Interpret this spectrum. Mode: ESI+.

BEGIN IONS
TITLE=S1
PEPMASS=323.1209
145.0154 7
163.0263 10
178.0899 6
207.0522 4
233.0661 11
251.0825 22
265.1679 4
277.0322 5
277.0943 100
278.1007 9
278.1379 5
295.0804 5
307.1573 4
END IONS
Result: Tentative composition C13H20N2NaO6+. This ion alone may not settle the call. tR 1.8 min.

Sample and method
Species: Homo sapiens
Instrument: maXis
Study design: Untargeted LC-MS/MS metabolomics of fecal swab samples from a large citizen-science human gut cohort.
Material: feces
Extract: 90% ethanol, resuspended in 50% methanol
Data set: AmericanGut3K dataset
